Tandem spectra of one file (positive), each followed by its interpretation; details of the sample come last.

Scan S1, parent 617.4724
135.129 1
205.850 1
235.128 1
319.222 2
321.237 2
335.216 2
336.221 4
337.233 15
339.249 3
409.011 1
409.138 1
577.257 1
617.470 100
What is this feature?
Best ion formula, uncertain: C36H66NaO6+. Another ion of the same compound would help confirm this. Estimated probability 0.74. RT = 499 s Collision energy 27.
Annotated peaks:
- 235.128 C12H20NaO3+
- 321.237 C18H34NaO3+
- 335.216 C18H32NaO4+
- 617.470 C36H66NaO6+ precursor

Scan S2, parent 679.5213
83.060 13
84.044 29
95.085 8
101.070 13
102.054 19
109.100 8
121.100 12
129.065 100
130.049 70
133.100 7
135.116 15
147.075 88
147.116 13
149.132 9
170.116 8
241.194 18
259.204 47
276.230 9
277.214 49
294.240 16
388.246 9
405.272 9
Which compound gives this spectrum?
Small ions: 149.132 C11H17+, 147.116 C11H15+, 135.116 C10H15+, 133.100 C10H13+, 130.049 C5H8NO3+, 121.100 C9H13+, 109.100 C8H13+, 102.054 C4H8NO2+, 101.070 C4H9N2O+, 95.085 C7H11+, 84.044 C4H6NO+, 83.060 C4H7N2+. Commonly read as 84.044 (glutamate or glutamine fragment), though other structures fit. No confident formula. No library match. RT = 500 s Collision energy 27.

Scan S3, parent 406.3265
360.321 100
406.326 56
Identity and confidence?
Best ion formula, uncertain: C23H45NNaO3+. A better scan would help confirm this. Estimated probability 0.84. RT = 495 s Collision energy 27.
Annotated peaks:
- 360.321 C22H43NNaO+ (loss of CH2O2)
- 406.326 C23H45NNaO3+ precursor
Possible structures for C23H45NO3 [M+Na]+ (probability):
- Serinolamide A, CCCCCCCCCCCCCC=CCCC(=O)N(C)C(CO)COC 0.11
- 11-(dodecanoylamino)undecanoic acid, CCCCCCCCCCCC(=O)NCCCCCCCCCCC(=O)O 0.03
- none of these 0.86

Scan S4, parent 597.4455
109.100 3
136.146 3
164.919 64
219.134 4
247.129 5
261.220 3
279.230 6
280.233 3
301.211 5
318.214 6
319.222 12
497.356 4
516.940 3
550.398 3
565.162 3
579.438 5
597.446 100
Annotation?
Best ion formula, uncertain: C36H62NaO5+. Another ion of the same compound would help confirm this. RT = 497 s Collision energy 27.

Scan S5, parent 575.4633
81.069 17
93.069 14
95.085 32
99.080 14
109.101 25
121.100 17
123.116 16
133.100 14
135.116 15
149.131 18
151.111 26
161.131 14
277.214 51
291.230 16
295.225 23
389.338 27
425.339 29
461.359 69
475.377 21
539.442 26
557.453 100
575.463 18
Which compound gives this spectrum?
Best ion formula, uncertain: C36H63O5+. A better scan would help confirm this. Estimated probability 0.76. RT = 500 s Collision energy 27.
Annotated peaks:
- 81.069 C6H9+
- 93.069 C7H9+
- 95.085 C7H11+
- 99.080 C6H11O+
- 109.101 C8H13+
- 121.100 C9H13+
- 123.116 C9H15+
- 133.100 C10H13+
- 135.116 C10H15+
- 149.131 C11H17+
- 151.111 C10H15O+
- 161.131 C12H17+
- 277.214 C18H29O2+
- 291.230 C19H31O2+
- 295.225 C18H31O3+
- 389.338 C26H45O2+
- 461.359 C29H49O4+
- 475.377 C30H51O4+
- 539.442 C36H59O3+ (loss of 2 H2O)
- 557.453 C36H61O4+ (loss of H2O)
- 575.463 C36H63O5+ precursor

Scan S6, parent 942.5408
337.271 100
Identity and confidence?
Best ion formula, uncertain: C45H86NO15P2+. Another ion of the same compound would help confirm this. Estimated probability 0.77. RT = 500 s Collision energy 27.
Annotated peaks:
- 337.271 C21H37O3+

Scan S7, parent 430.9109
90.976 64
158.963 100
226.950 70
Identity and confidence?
Reads as inorganic or metal-containing ion. Estimated probability 0.80. RT = 499 s Collision energy 27.

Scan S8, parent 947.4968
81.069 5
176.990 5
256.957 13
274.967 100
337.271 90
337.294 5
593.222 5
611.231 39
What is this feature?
Tentatively CCCCCC=CCC=CCCCCCCCC(=O)OCC(O)COP(=O)(O)OCC(O)COP(=O)(O)OCC(O)COC(=O)CCCCCCCC=CCC=CCCCCC or a related isomer (C45H82O15P2, [M+Na]+). Estimated probability 0.64. RT = 497 s Collision energy 27.
Annotated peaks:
- 81.069 C6H9+
- 176.990 C3H7NaO5P+
- 256.957 C3H8NaO8P2+
Possible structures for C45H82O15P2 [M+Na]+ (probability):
- CCCCCC=CCC=CCCCCCCCC(=O)OCC(O)COP(=O)(O)OCC(O)COP(=O)(O)OCC(O)COC(=O)CCCCCCCC=CCC=CCCCCC 0.64
- none of these 0.36

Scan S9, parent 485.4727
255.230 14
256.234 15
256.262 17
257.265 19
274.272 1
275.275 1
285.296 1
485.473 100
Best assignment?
Ion formula C30H62NO3+; adduct and structure open. What was isolated is the M+1 isotope of that ion. RT = 500 s Collision energy 27.

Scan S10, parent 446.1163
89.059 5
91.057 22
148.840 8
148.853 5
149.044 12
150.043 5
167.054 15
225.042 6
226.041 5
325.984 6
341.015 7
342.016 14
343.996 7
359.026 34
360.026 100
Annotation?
No confident formula. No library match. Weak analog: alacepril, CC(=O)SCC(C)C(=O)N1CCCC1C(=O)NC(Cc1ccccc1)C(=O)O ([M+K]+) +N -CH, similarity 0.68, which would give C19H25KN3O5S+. RT = 494 s Collision energy 27.

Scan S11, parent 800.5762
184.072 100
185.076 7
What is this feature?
Best ion formula, uncertain: C44H83NO9P+. Class: Glycerophospholipids. Estimated probability 0.88. RT = 497 s Collision energy 27.
Annotated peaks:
- 184.072 C5H15NO4P+

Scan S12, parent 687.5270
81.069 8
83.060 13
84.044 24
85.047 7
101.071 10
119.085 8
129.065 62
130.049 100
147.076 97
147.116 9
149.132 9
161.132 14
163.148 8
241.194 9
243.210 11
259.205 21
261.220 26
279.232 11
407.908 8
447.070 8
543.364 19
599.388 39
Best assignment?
Tentatively CCCCCC=CCC=CCCCCCCCC(=O)OC(C)CCCC=CCC=CCCCCCCCC(=O)NC(CCC(N)=O)C(=O)O or a related isomer (C41H70N2O6, [M+H]+). Estimated probability 0.52. RT = 498 s Collision energy 27.
Annotated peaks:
- 81.069 C6H9+
- 83.060 C4H7N2+
- 84.044 C4H6NO+
- 101.071 C4H9N2O+
- 119.085 C9H11+
- 129.065 C5H9N2O2+
- 130.049 C5H8NO3+
- 147.076 C5H11N2O3+
- 147.116 C11H15+
- 149.132 C11H17+
- 161.132 C12H17+
- 163.148 C12H19+
- 241.194 C18H25+
- 243.210 C18H27+
- 259.205 C18H27O+
- 261.220 C18H29O+
- 279.232 C18H31O2+
- 543.364 C33H51O6+
Possible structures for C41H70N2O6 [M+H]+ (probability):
- CCCCCC=CCC=CCCCCCCCC(=O)OC(C)CCCC=CCC=CCCCCCCCC(=O)NC(CCC(N)=O)C(=O)O 0.39
- CCCCCC=CCC=CCCCCCCCC(=O)OC(C=CCC=CCCCCC)CCCCCCC(=O)NC(CCC(N)=O)C(=O)O (in silico) 0.06
- CCC=CCC=CCC=CCCCCCCCC(=O)OC(CC=CCCCCCCCC(=O)NC(CCC(N)=O)C(=O)O)CCCCCC (in silico) 0.04
- none of these 0.51

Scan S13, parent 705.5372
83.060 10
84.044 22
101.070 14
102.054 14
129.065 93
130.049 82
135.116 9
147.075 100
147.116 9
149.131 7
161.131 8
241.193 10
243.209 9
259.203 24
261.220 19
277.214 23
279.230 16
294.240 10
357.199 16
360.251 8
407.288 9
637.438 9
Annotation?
Best ion formula, uncertain: C41H73N2O7+. Another ion of the same compound would help confirm this. Estimated probability 0.51. RT = 498 s Collision energy 27.
Annotated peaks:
- 83.060 C4H7N2+
- 84.044 C4H6NO+
- 101.070 C4H9N2O+
- 102.054 C4H8NO2+
- 129.065 C5H9N2O2+
- 130.049 C5H8NO3+
- 135.116 C10H15+
- 147.075 C5H11N2O3+
- 147.116 C11H15+
- 149.131 C11H17+
- 161.131 C12H17+
- 241.193 C18H25+
- 243.209 C18H27+
- 259.203 C18H27O+
- 261.220 C18H29O+
- 277.214 C18H29O2+
- 279.230 C18H31O2+
- 294.240 C18H32NO2+
- 357.199 C17H29N2O6+
- 360.251 C22H34NO3+
- 407.288 C23H39N2O4+

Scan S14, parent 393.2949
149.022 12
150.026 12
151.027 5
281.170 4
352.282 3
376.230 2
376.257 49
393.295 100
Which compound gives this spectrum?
Ion formula C22H42NaO4+; adduct and structure open. RT = 496 s Collision energy 27.

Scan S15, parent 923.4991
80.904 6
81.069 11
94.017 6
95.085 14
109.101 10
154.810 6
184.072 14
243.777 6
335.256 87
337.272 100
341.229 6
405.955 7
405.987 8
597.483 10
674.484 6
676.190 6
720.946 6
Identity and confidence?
Likely formula C45H80O15P2 ([M+H]+, ion C45H81O15P2+). Class: Glycerophospholipids. Estimated probability 0.79. RT = 499 s Collision energy 27.
Annotated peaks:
- 81.069 C6H9+
- 95.085 C7H11+
- 109.101 C8H13+
- 335.256 C21H35O3+
- 337.272 C21H37O3+
- 341.229 C19H33O5+
Possible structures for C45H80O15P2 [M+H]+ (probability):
- CCC=CC=CC=CCCCCCCCCCC(=O)OCC(O)COP(=O)(O)OCC(O)COP(=O)(O)OCC(O)COC(=O)CCCCCCCCC=CC=CCCCCC 0.30
- none of these 0.70

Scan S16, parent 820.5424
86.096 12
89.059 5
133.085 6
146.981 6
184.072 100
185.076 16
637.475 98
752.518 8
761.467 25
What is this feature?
Tentatively the lipid PC 38:7;O (C46H78NO9P, [M+H]+). A better scan would help confirm this. Estimated probability 0.59. RT = 499 s Collision energy 27.
Annotated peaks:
- 86.096 C5H12N+
- 184.072 C5H15NO4P+
- 752.518 C42H75NO8P+ (loss of C4H4O)
- 761.467 C43H70O9P+ (loss of C3H9N)

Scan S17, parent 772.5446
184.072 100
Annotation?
Probably PC 34:3;O, C42H78NO9P, as [M+H]+. Estimated probability 0.82. RT = 496 s Collision energy 27.
Annotated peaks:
- 184.072 C5H15NO4P+

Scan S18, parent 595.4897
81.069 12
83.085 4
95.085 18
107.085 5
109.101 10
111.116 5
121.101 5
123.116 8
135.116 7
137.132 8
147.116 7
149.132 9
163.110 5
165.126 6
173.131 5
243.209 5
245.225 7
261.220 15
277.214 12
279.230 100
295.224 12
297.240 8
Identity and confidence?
Best ion formula, uncertain: C36H67O6+. Estimated probability 0.76. RT = 497 s Collision energy 27.
Annotated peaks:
- 81.069 C6H9+
- 83.085 C6H11+
- 95.085 C7H11+
- 107.085 C8H11+
- 109.101 C8H13+
- 111.116 C8H15+
- 121.101 C9H13+
- 123.116 C9H15+
- 135.116 C10H15+
- 137.132 C10H17+
- 147.116 C11H15+
- 149.132 C11H17+
- 163.110 C11H15O+
- 165.126 C11H17O+
- 173.131 C13H17+
- 243.209 C18H27+
- 245.225 C18H29+
- 261.220 C18H29O+
- 277.214 C18H29O2+
- 279.230 C18H31O2+
- 295.224 C18H31O3+
- 297.240 C18H33O3+

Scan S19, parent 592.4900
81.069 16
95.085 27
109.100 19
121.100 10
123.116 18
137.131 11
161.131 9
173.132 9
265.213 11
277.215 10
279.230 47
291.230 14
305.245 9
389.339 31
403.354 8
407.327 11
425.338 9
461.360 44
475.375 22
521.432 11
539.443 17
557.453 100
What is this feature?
Likely formula C36H62O5 ([M+NH4]+, ion C36H66NO5+). Estimated probability 0.72. RT = 497 s Collision energy 27.
Annotated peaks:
- 81.069 C6H9+
- 95.085 C7H11+
- 109.100 C8H13+
- 121.100 C9H13+
- 123.116 C9H15+
- 137.131 C10H17+
- 161.131 C12H17+
- 173.132 C13H17+
- 265.213 C17H29O2+
- 277.215 C18H29O2+
- 279.230 C18H31O2+
- 291.230 C19H31O2+
- 305.245 C20H33O2+
- 389.339 C26H45O2+
- 403.354 C27H47O2+
- 461.360 C29H49O4+
- 475.375 C30H51O4+
- 521.432 C36H57O2+ (loss of H9NO3)
- 539.443 C36H59O3+ (loss of 2 H2O + NH3)
- 557.453 C36H61O4+ (loss of H2O + NH3)
Possible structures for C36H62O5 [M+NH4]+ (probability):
- O=C(O)CCCCCCCC=CCC=CCCCCCOCCCCCC=CCC=CCCCCCCCC(=O)O (in silico) 0.05
- CCC=CCC=CCC(O)CCCCCCCCC(=O)OC(CC=CCC=CCC)CCCCCCCCC(=O)O 0.05
- none of these 0.90

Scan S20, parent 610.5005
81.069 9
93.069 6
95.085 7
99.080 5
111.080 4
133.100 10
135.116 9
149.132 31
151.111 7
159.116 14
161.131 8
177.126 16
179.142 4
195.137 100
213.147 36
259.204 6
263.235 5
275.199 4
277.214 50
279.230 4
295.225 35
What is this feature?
Likely formula C36H64O6 ([M+NH4]+, ion C36H68NO6+). Estimated probability 0.76. RT = 494 s Collision energy 27.
Annotated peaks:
- 81.069 C6H9+
- 93.069 C7H9+
- 95.085 C7H11+
- 99.080 C6H11O+
- 111.080 C7H11O+
- 133.100 C10H13+
- 135.116 C10H15+
- 149.132 C11H17+
- 151.111 C10H15O+
- 159.116 C12H15+
- 161.131 C12H17+
- 177.126 C12H17O+
- 179.142 C12H19O+
- 195.137 C12H19O2+
- 213.147 C12H21O3+
- 259.204 C18H27O+
- 263.235 C18H31O+
- 275.199 C18H27O2+
- 277.214 C18H29O2+
- 279.230 C18H31O2+
- 295.225 C18H31O3+

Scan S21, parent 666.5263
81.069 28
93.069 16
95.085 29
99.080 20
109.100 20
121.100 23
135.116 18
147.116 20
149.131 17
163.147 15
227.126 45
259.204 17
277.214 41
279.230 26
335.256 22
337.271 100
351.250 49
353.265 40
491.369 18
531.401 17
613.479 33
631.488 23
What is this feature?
Best ion formula, uncertain: C39H72NO7+. Class: Glycerolipids. Estimated probability 0.69. RT = 499 s Collision energy 27.
Annotated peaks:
- 81.069 C6H9+
- 93.069 C7H9+
- 95.085 C7H11+
- 99.080 C6H11O+
- 109.100 C8H13+
- 121.100 C9H13+
- 135.116 C10H15+
- 147.116 C11H15+
- 149.131 C11H17+
- 163.147 C12H19+
- 227.126 C12H19O4+
- 259.204 C18H27O+
- 277.214 C18H29O2+
- 279.230 C18H31O2+
- 335.256 C21H35O3+
- 337.271 C21H37O3+
- 351.250 C21H35O4+
- 353.265 C21H37O4+
- 491.369 C30H51O5+
- 613.479 C39H65O5+ (loss of 2 H2O + NH3)
- 631.488 C39H67O6+ (loss of H2O + NH3)

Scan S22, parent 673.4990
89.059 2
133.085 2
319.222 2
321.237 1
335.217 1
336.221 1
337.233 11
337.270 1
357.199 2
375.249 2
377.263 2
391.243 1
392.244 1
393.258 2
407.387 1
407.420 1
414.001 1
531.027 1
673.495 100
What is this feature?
Best ion formula, uncertain: C39H70NaO7+. RT = 497 s Collision energy 27.
Annotated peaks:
- 319.222 C18H32NaO3+
- 321.237 C18H34NaO3+
- 335.217 C18H32NaO4+
- 357.199 C20H30NaO4+
- 377.263 C21H38NaO4+
- 393.258 C21H38NaO5+
- 407.420 C28H55O+
- 673.495 C39H70NaO7+ precursor

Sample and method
Organism: Helicoverpa armigera
Acquired on: Thermo Fusion Tribrid Orbitrap
Run details: treatment: artificial diet with rCanPI-7 protease inhibitor; material: whole larvae; time: early response (0.5-6 h); medium: artificial diet; method: positive mode; sample source: Early
Title: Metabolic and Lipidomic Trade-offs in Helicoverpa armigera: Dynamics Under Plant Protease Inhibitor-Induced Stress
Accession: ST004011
